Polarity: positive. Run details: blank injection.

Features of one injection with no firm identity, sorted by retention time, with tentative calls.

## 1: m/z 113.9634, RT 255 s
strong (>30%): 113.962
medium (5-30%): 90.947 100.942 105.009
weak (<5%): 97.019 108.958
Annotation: Reads as inorganic or metal-containing ion. Estimated probability 0.65.

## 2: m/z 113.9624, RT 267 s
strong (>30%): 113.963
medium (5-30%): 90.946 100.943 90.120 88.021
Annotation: Reads as inorganic or metal-containing ion. Estimated probability 0.65.

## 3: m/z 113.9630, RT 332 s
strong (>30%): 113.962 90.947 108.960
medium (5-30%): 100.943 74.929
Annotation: Reads as inorganic or metal-containing ion. A better scan would help confirm this. Estimated probability 0.75.

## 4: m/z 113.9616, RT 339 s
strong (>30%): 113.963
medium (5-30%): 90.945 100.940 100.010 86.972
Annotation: Reads as inorganic or metal-containing ion. Estimated probability 0.65.

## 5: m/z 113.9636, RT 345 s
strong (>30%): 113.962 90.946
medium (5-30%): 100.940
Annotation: Reads as iron adduct ion (FeC2H4NO+). A better scan would help confirm this. Estimated probability 0.94.

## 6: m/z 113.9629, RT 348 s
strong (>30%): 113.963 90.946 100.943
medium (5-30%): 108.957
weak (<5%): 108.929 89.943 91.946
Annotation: Reads as inorganic or metal-containing ion. Estimated probability 0.80.

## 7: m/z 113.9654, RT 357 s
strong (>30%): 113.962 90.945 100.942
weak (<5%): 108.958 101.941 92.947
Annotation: Reads as iron adduct ion (FeC2H4NO+). Estimated probability 0.96.

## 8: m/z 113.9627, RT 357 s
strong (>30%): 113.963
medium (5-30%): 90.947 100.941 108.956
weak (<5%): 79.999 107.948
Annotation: Reads as inorganic or metal-containing ion. A better scan would help confirm this. Estimated probability 0.76.

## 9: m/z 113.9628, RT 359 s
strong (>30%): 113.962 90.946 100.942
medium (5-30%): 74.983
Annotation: Reads as inorganic or metal-containing ion. A better scan would help confirm this. Estimated probability 0.75.

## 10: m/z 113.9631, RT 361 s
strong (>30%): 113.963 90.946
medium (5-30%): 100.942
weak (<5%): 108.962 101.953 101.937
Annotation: Reads as inorganic or metal-containing ion. Estimated probability 0.80.

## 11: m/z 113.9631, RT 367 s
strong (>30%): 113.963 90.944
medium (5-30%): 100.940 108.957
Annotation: Reads as inorganic or metal-containing ion. Estimated probability 0.80.

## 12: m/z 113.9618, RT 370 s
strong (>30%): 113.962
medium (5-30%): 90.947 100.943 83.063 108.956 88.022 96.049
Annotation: Reads as inorganic or metal-containing ion. A better scan would help confirm this. Estimated probability 0.55.

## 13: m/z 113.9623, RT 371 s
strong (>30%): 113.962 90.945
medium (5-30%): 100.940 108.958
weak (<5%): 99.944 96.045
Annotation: Reads as inorganic or metal-containing ion. A better scan would help confirm this. Estimated probability 0.77.

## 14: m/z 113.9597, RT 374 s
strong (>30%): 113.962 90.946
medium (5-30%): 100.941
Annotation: Reads as inorganic or metal-containing ion. A better scan would help confirm this. Estimated probability 0.74.

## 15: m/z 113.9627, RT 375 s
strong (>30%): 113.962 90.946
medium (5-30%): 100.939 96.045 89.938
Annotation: Reads as inorganic or metal-containing ion. Estimated probability 0.65.

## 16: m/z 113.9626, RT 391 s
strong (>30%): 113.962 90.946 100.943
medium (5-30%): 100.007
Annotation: Reads as inorganic or metal-containing ion. Estimated probability 0.80.

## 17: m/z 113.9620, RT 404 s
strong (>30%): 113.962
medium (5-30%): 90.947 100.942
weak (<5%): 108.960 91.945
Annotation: Reads as inorganic or metal-containing ion. Estimated probability 0.80.

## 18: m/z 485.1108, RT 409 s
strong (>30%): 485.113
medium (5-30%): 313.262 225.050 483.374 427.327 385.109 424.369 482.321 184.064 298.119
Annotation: Tentative composition C23H21F3N2NaO3S+. Another ion of the same compound would help confirm this.

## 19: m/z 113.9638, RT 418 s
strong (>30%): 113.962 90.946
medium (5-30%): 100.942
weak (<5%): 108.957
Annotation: Reads as iron adduct ion (FeC2H4NO+). A better scan would help confirm this. Estimated probability 0.94.

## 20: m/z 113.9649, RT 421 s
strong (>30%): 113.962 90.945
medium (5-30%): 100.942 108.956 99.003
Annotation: Reads as iron adduct ion (FeC2H4NO+). Estimated probability 0.96.

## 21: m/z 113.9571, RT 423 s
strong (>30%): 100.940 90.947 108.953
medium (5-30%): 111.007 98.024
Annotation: Unknown.

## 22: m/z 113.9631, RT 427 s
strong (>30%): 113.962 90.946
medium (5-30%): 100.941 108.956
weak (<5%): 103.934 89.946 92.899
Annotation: Reads as inorganic or metal-containing ion. Estimated probability 0.80.

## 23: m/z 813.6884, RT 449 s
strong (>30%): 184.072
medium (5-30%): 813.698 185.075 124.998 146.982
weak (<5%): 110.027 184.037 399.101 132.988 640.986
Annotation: Composition C47H94N2O6P+; not identified further. A better scan would help confirm this.

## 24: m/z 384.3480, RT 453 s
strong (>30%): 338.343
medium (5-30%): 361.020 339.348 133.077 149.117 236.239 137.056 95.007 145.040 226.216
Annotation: Precursor loses CH2O2 to 338.343. Tentative composition C23H46NO3+. A better scan would help confirm this.

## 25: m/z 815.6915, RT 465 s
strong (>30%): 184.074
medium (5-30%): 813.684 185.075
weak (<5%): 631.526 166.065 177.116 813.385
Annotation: A weak lead: SM 42:2;O2, C47H93N2O6P, [M+H]+. What was isolated is the M+2 isotope of that ion. Estimated probability 0.67.

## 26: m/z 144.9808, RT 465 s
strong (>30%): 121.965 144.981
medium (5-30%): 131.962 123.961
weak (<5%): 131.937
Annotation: Reads as inorganic or metal-containing ion. Estimated probability 0.80.

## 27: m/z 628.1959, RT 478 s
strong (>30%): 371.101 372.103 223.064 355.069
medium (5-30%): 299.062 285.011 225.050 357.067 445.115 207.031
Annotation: Reads as siloxane background ion. Estimated probability 0.95.

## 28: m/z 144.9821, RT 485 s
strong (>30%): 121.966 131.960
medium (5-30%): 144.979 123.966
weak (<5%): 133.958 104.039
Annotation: Reads as inorganic or metal-containing ion. Estimated probability 0.80.

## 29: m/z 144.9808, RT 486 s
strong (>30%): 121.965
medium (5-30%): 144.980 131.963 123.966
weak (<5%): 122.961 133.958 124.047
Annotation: Reads as inorganic or metal-containing ion. Estimated probability 0.80.

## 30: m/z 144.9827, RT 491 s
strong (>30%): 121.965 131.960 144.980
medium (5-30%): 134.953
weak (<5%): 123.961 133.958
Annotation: Reads as inorganic or metal-containing ion. Estimated probability 0.80.
